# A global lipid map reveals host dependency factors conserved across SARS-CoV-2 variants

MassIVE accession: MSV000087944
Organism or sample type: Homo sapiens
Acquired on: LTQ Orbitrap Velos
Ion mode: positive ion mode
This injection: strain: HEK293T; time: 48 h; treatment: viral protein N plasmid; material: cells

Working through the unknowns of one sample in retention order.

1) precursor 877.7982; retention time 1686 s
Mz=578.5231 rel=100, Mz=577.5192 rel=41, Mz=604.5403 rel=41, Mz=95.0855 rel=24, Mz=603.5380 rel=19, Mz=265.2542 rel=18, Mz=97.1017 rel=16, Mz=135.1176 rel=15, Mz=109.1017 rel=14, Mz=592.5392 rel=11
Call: Tentative composition C54H105N2O6+. Another ion of the same compound would help confirm this.
Peak formulas, by exact mass: 95.0855: C7H11+ | 97.1017: C7H13+ | 109.1017: C8H13+ | 135.1176: C10H15+ | 577.5192: C37H69O4+

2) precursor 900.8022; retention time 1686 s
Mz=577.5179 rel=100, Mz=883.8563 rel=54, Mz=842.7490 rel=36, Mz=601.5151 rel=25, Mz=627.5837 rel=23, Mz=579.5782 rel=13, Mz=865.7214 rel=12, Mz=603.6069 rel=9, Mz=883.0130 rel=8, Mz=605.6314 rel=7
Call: The ion is C57H106NO6+.

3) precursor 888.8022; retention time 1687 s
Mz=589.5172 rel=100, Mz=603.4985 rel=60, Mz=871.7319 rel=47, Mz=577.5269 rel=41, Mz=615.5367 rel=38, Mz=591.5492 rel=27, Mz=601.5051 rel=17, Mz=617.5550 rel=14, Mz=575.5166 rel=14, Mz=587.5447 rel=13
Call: The ion is C56H106NO6+.

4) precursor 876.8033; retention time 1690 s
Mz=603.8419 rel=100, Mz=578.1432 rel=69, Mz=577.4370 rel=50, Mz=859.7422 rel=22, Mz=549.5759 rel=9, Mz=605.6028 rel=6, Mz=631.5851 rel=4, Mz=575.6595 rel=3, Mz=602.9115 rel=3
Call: Tentative composition C55H106NO6+. Some main peaks are unassigned, so the spectrum may be mixed.

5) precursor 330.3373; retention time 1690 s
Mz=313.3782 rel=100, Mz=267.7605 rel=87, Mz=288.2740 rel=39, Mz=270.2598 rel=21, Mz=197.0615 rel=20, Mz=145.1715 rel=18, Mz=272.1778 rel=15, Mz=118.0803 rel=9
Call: Tentative composition C20H44NO2+. Some main peaks are unassigned, so the spectrum may be mixed.

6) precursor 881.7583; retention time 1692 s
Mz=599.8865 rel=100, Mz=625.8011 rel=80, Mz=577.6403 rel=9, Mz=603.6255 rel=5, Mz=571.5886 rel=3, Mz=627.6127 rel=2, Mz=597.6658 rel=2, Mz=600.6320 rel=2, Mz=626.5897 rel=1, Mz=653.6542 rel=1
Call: The ion is C55H102NaO6+. A better scan would help confirm this. Some main peaks are unassigned, so the spectrum may be mixed.

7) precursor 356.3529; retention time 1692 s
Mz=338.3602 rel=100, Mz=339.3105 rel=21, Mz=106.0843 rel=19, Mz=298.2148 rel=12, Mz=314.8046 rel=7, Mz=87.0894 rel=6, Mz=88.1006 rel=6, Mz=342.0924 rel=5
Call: Tentative composition C22H46NO2+. Some main peaks are unassigned, so the spectrum may be mixed.

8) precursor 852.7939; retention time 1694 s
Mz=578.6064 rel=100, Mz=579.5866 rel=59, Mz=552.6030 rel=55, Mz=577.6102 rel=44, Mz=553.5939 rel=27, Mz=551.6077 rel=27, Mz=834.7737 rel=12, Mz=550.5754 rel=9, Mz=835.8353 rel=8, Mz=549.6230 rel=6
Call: Tentative composition C53H104NO6+. The selected precursor is its M+2 isotope peak.

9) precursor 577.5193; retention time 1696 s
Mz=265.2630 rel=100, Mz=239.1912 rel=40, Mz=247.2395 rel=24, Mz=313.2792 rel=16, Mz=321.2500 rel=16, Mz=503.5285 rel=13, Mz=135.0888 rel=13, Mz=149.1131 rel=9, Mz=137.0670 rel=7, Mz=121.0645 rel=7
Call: Tentative composition C37H69O4+. Some main peaks are unassigned, so the spectrum may be mixed.

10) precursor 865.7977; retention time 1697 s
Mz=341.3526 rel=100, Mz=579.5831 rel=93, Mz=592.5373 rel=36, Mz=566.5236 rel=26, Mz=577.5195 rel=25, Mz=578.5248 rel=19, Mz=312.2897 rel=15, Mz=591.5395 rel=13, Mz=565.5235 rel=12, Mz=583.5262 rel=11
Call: Tentative composition C53H105N2O6+. A better scan would help confirm this.
Peak formulas, by exact mass: 312.2897: C19H38NO2+ | 341.3526: C21H45N2O+ | 577.5195: C37H69O4+ | 579.5831: C37H75N2O2+

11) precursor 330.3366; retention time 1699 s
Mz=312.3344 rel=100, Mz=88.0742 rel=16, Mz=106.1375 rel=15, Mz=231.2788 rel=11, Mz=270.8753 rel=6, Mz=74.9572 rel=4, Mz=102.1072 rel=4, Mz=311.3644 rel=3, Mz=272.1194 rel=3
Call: Tentative composition C20H44NO2+. Some main peaks are unassigned, so the spectrum may be mixed.

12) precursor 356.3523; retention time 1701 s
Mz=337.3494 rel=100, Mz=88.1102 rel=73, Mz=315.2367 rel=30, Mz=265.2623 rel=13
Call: The ion is C22H46NO2+. Some main peaks are unassigned, so the spectrum may be mixed.

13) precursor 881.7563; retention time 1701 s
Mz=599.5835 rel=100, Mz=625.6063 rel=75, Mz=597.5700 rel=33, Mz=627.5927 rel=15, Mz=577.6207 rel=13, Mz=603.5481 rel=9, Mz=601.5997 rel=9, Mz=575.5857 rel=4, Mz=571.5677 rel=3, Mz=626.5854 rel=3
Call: The ion is C55H102NaO6+. A better scan would help confirm this.

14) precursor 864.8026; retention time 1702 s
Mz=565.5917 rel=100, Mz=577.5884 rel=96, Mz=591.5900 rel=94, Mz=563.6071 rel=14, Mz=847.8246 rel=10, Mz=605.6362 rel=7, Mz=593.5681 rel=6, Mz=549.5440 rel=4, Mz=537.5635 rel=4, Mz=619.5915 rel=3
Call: Tentative composition C54H106NO6+.

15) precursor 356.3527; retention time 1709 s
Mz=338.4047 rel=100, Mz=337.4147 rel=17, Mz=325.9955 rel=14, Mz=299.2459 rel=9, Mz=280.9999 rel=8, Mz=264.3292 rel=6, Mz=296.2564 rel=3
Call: The ion is C22H46NO2+. Some main peaks are unassigned, so the spectrum may be mixed.
